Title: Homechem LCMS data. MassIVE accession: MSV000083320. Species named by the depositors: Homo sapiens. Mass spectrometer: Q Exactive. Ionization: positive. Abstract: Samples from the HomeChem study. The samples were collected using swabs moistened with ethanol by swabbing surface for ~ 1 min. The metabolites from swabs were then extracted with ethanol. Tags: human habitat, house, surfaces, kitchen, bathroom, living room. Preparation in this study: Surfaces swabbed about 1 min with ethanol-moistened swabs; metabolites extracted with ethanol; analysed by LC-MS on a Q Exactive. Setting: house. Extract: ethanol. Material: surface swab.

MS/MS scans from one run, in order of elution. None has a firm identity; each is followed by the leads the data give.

{"Spectrum": 1, "RtS": 313, "Z": "1+", "Precursor": 625.3187, "peaks": [[625.3184,100,"precursor"],[437.2144,29,"C21H34NaO8+"],[211.0940,25,"C9H16NaO4+"],[227.1276,12,"C12H19O4+"],[125.0960,11],[97.1012,7,"C7H13+"],[189.1121,6,"C9H17O4+"],[107.0857,3,"C8H11+"],[93.0696,2,"C7H9+"],[83.0855,2,"C6H11+"],[81.0700,2,"C6H9+"],[171.1014,2,"C9H15O3+"],[153.0907,1,"C9H13O2+"],[95.0856,1,"C7H11+"],[415.2324,1,"C21H35O8+"],[149.0962,1,"C10H13O+"],[133.1010,1,"C10H13+"],[95.0491,1,"C6H7O+"],[79.0543,1,"C6H7+"]]}
Assignment: Ion formula probably C30H50NaO12+.

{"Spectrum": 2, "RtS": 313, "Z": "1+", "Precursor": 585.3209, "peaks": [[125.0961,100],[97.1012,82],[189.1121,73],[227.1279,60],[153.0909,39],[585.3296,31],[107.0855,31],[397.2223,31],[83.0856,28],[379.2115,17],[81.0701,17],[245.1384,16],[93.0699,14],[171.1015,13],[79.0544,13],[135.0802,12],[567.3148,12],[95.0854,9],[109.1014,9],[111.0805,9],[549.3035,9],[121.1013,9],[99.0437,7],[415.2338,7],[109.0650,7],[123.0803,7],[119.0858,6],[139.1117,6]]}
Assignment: Candidate ion formulas, none certain: C37H45O6+, score 0.65; C30H50O9P+, score 0.12. If C37H45O6+: main product ions: 379.2115 C21H31O6+, 245.1384 C12H21O5+, 227.1279 C12H19O4+, 189.1121 C9H17O4+, 171.1015 C9H15O3+, 153.0909 C9H13O2+, 139.1117 C9H15O+, 119.0858 C9H11+, 111.0805 C7H11O+, 109.1014 C8H13+, 109.0650 C7H9O+, 107.0855 C8H11+, 99.0437 C5H7O2+, 97.1012 C7H13+, 95.0854 C7H11+, 93.0699 C7H9+, 83.0856 C6H11+, 81.0701 C6H9+, 79.0544 C6H7+. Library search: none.

{"Spectrum": 3, "RtS": 314, "Z": "1+", "Precursor": 562.3591, "peaks": [[125.0961,100],[95.0855,96,"C7H11+"],[189.1120,77,"C9H17O4+"],[385.2214,59,"C20H33O7+"],[227.1279,59,"C12H19O4+"],[97.1012,58,"C7H13+"],[527.3205,52,"C28H47O9+"],[369.2277,39,"C20H33O6+"],[107.0853,38,"C8H11+"],[83.0858,37,"C6H11+"],[109.1009,31,"C8H13+"],[93.0699,26,"C7H9+"],[357.2284,25,"C19H33O6+"],[81.0702,23,"C6H9+"],[83.0492,22,"C5H7O+"],[175.0967,20,"C8H15O4+"],[245.1388,18,"C12H21O5+"],[79.0544,18,"C6H7+"],[387.2387,18,"C20H35O7+"],[111.0804,17,"C7H11O+"],[85.0650,17,"C5H9O+"],[109.0648,16,"C7H9O+"],[123.0805,16],[153.0912,16,"C9H13O2+"],[143.1069,16,"C8H15O2+"],[141.0909,16,"C8H13O2+"],[99.0441,14,"C5H7O2+"],[509.3109,14,"C28H45O8+"]]}
Assignment: Ion formula probably C28H52NO10+.

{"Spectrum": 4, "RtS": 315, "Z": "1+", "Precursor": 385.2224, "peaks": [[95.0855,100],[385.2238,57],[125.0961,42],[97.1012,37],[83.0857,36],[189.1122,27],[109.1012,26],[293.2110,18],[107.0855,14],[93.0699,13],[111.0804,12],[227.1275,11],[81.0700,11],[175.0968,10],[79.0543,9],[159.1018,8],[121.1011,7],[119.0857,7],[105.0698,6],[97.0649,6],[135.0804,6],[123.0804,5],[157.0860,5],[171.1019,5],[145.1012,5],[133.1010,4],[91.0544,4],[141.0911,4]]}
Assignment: Candidate ion formulas, none certain: C20H33O7+, score 0.90. If C20H33O7+: fragments: 293.2110 C18H29O3+, 227.1275 C12H19O4+, 189.1122 C9H17O4+, 175.0968 C8H15O4+, 171.1019 C9H15O3+, 159.1018 C8H15O3+, 157.0860 C8H13O3+, 145.1012 C11H13+, 141.0911 C8H13O2+, 133.1010 C10H13+, 119.0857 C9H11+, 111.0804 C7H11O+, 109.1012 C8H13+, 107.0855 C8H11+, 105.0698 C8H9+, 97.1012 C7H13+, 97.0649 C6H9O+, 95.0855 C7H11+, 93.0699 C7H9+, 91.0544 C7H7+, 83.0857 C6H11+, 81.0700 C6H9+, 79.0543 C6H7+. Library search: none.

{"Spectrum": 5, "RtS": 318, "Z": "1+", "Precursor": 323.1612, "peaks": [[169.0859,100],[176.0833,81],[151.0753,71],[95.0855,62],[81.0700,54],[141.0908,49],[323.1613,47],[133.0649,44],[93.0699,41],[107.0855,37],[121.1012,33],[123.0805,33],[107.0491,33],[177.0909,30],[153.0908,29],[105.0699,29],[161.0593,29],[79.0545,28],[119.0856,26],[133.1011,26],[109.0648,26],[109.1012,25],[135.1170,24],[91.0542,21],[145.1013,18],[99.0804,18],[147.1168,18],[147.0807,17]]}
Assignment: By mass alone: 147.1168 C11H15+, 145.1013 C11H13+, 141.0908 C8H13O2+, 135.1170 C10H15+, 133.1011 C10H13+, 119.0856 C9H11+, 109.1012 C8H13+, 109.0648 C7H9O+, 107.0855 C8H11+, 107.0491 C7H7O+, 105.0699 C8H9+, 99.0804 C6H11O+, 95.0855 C7H11+, 93.0699 C7H9+, 91.0542 C7H7+, 81.0700 C6H9+, 79.0545 C6H7+. Candidate ion formulas, none certain: C14H28O6P+, score 0.19; C16H23N2O5+, score 0.12. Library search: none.

{"Spectrum": 6, "RtS": 319, "Z": "1+", "Precursor": 393.2646, "peaks": [[107.0854,100,"C8H11+"],[93.0699,82,"C7H9+"],[393.2645,76,"precursor"],[121.1012,74],[109.0649,73,"C7H9O+"],[125.0961,70],[95.0856,68,"C7H11+"],[123.0414,67],[147.1169,65,"C11H15+"],[81.0702,64,"C6H9+"],[123.0804,64],[119.0854,61,"C9H11+"],[109.1012,61,"C8H13+"],[99.0441,56,"C5H7O2+"],[133.1009,54,"C10H13+"],[135.0805,54],[149.0963,46,"C10H13O+"],[145.1014,46,"C11H13+"],[111.0805,44,"C7H11O+"],[95.0491,44,"C6H7O+"],[131.0853,43,"C10H11+"],[151.1120,41,"C10H15O+"],[137.0962,41,"C9H13O+"],[163.1124,40,"C11H15O+"],[159.1168,39,"C12H15+"],[85.0649,36,"C5H9O+"],[97.0650,36,"C6H9O+"],[105.0699,35,"C8H9+"]]}
Assignment: Ion formula probably C23H37O5+. This scan alone may not settle the call.

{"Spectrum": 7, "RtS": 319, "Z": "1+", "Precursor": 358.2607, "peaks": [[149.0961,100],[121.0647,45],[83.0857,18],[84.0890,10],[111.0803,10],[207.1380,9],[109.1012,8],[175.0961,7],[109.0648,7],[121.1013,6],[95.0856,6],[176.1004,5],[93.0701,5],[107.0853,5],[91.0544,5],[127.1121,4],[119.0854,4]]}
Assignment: By mass alone: 149.0961 C10H13O+, 121.0647 C8H9O+, 111.0803 C7H11O+, 109.1012 C8H13+, 109.0648 C7H9O+, 95.0856 C7H11+, 93.0701 C7H9+, 83.0857 C6H11+. No confident formula. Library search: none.

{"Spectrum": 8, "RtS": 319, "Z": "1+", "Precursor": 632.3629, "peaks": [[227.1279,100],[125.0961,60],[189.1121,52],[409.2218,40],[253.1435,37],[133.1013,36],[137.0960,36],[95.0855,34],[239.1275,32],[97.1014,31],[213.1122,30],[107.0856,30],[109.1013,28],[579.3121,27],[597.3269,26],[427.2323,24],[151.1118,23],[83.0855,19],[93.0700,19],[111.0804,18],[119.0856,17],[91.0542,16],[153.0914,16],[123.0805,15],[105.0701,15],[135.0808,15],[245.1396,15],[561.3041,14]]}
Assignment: Neutral losses: H2O + NH3 to 597.3269. By mass alone: 153.0914 C9H13O2+, 151.1118 C10H15O+, 137.0960 C9H13O+, 133.1013 C10H13+, 119.0856 C9H11+, 111.0804 C7H11O+, 109.1013 C8H13+, 107.0856 C8H11+, 105.0701 C8H9+, 97.1014 C7H13+, 95.0855 C7H11+, 93.0700 C7H9+, 91.0542 C7H7+, 83.0855 C6H11+. Candidate ion formulas, none certain: C31H54NO12+, score 0.32. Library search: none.
